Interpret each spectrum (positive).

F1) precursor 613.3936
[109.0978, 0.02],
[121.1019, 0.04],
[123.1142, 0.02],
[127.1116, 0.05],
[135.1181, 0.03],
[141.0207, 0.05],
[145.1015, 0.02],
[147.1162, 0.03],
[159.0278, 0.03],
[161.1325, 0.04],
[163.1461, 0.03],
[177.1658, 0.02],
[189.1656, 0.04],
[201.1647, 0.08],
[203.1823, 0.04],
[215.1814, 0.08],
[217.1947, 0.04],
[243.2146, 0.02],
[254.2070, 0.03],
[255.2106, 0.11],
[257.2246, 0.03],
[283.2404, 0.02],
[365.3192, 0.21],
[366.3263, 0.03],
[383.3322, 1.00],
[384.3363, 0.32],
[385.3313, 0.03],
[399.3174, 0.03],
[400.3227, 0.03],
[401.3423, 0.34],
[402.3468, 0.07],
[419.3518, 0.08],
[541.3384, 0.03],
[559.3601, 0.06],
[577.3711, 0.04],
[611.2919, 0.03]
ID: Tentatively cholestane-3,7,12,25-tetrol-3-glucuronide, CC(CCCC(C)(C)O)C1CCC2C3C(O)CC4CC(OC5OC(C(=O)O)C(O)C(O)C5O)CCC4(C)C3CC(O)C12C or a related isomer (C33H56O10, [M+H]+). (p = 0.51). It comes off at 4.6 min.
Possible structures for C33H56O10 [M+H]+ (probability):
- cholestane-3,7,12,25-tetrol-3-glucuronide, CC(CCCC(C)(C)O)C1CCC2C3C(O)CC4CC(OC5OC(C(=O)O)C(O)C(O)C5O)CCC4(C)C3CC(O)C12C: 0.20
- something else: 0.80
Assigned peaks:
- 577.3711: C33H53O8+ (loss of 2 H2O)
- 559.3601: C33H51O7+ (loss of 3 H2O)
- 419.3518: C27H47O3+
- 401.3423: C27H45O2+
- 383.3322: C27H43O+
- 255.2106: C19H27+
- 201.1647: C15H21+
- 161.1325: C12H17+
- 127.1116: C8H15O+
- 121.1019: C9H13+

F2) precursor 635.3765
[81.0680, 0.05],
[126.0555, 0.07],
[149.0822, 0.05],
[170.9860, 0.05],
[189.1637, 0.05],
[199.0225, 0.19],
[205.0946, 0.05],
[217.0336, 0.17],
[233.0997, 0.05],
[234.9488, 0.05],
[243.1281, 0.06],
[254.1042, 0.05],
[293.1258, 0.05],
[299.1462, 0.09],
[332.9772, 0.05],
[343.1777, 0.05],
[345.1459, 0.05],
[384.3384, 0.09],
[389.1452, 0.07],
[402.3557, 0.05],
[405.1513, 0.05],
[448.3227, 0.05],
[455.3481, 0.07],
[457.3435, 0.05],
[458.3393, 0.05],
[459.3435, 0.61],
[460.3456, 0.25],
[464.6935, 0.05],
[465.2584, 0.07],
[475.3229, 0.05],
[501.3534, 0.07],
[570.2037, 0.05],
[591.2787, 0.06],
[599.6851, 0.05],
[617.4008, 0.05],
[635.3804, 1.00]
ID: Tentative composition C33H56NaO10+. Likely class: Steroids and steroid derivatives. (p = 0.58). It comes off at 4.6 min.
Assigned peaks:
- 635.3804: precursor
- 501.3534: C29H50NaO5+
- 459.3435: C27H48NaO4+
- 455.3481: C28H48NaO3+
- 405.1513: C19H26NaO8+
- 389.1452: C17H25O10+
- 299.1462: C13H24NaO6+
- 233.0997: C8H18NaO6+
- 217.0336: C8H9O7+
- 189.1637: C14H21+

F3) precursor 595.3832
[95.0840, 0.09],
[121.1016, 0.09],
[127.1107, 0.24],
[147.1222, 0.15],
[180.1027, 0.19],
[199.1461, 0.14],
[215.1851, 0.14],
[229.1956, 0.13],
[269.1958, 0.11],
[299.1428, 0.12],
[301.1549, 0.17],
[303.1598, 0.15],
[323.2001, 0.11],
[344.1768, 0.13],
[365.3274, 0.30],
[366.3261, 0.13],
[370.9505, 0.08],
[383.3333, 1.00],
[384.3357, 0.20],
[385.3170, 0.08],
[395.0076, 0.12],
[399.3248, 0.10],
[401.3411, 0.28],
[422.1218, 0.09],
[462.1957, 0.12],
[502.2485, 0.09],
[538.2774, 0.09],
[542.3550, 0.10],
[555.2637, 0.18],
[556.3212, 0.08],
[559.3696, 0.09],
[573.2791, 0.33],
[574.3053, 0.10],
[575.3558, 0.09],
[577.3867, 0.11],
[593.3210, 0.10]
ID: Tentative composition C33H55O9+. It comes off at 4.6 min.

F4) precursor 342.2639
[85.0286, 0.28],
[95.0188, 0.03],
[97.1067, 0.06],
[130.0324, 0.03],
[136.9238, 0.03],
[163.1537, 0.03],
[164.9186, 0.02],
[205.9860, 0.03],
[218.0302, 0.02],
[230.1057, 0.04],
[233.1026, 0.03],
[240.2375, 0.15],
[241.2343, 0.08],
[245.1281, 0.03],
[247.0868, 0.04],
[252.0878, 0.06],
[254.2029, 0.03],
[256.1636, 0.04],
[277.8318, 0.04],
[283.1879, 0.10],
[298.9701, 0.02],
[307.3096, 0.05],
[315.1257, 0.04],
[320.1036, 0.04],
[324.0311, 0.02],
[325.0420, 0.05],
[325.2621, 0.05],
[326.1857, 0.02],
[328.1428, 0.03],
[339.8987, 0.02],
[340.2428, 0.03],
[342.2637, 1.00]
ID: Tentative composition C19H36NO4+. It comes off at 4.6 min.

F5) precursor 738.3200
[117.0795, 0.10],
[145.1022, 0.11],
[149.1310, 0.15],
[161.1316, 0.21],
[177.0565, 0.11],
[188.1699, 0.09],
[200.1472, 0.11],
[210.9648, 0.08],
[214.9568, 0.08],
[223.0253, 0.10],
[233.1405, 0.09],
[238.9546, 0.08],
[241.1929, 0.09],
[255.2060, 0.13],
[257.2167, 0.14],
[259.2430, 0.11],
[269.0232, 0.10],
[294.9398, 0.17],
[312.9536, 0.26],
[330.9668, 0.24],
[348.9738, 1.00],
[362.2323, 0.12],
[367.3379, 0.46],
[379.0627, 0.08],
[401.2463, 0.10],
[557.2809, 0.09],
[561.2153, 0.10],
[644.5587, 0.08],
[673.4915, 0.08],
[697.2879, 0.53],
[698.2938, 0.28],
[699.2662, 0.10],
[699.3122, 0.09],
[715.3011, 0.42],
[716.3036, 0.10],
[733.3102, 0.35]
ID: Tentative composition C32H52NO18+. (p = 0.53). It comes off at 4.7 min.
Assigned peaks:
- 697.2879: C30H49O18+ (loss of C2H3N)
- 561.2153: C25H37O14+
- 557.2809: C24H45O14+
- 401.2463: C28H33O2+
- 367.3379: C27H43+
- 362.2323: C21H32NO4+
- 348.9738: C6H7NO16+•
- 330.9668: C6H5NO15+•
- 312.9536: C3H5O17+
- 294.9398: C3H3O16+
- 259.2430: C19H31+
- 177.0565: C13H7N+•
- 161.1316: C12H17+
- 145.1022: C11H13+

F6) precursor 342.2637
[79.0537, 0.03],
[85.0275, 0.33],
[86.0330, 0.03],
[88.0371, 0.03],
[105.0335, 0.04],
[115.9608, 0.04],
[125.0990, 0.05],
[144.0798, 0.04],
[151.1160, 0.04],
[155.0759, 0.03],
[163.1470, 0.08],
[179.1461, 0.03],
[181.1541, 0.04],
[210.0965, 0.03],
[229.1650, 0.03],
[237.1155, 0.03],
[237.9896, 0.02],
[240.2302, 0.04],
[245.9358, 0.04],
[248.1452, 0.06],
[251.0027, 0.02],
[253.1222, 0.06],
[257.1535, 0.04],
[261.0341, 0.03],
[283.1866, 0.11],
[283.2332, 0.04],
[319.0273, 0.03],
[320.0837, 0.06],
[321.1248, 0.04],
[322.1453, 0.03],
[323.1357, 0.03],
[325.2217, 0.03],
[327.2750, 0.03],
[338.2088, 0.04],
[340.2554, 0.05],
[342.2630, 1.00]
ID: Composition C19H36NO4+; not identified further. It comes off at 4.7 min.

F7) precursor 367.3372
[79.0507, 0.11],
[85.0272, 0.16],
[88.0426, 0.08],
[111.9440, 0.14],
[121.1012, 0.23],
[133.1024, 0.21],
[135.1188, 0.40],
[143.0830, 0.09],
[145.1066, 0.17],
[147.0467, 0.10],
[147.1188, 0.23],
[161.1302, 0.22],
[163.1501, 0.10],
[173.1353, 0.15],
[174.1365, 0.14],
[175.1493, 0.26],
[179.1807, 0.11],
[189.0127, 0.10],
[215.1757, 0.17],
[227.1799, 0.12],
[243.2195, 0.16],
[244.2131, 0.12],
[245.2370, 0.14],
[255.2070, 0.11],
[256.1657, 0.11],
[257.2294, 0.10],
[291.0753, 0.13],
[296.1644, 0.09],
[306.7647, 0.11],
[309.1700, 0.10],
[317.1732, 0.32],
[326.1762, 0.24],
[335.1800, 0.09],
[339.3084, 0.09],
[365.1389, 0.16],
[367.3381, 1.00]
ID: Tentative composition C27H43+. Another ion of the same compound would help confirm this. Some main peaks are unassigned, so the spectrum may be mixed. It comes off at 4.7 min.

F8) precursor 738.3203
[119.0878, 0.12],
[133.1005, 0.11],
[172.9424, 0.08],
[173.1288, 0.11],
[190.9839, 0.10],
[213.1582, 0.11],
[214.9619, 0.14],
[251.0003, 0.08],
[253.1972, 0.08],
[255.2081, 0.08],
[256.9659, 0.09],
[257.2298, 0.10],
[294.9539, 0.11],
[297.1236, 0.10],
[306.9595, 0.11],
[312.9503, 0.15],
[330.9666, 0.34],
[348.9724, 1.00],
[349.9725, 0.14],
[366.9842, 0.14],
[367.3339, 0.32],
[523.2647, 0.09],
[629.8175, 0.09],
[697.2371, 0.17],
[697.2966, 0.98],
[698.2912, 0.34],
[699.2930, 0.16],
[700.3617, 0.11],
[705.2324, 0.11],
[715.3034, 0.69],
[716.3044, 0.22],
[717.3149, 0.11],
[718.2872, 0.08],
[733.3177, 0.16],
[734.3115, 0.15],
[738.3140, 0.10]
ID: Small ions: 133.1005 C10H13+. No confident formula. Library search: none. It comes off at 4.7 min.

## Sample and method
Species: Homo sapiens
MS platform: impact
Preparation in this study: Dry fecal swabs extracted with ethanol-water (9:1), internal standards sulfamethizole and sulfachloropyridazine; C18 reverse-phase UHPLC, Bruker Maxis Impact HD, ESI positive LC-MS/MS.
This injection: time: day 2; material: feces; method: C18 reverse phase, ESI positive, Maxis Impact HD; clinical group: healthy; extract: ethanol-water (9:1)
Dataset: Malawi Legume Study
MassIVE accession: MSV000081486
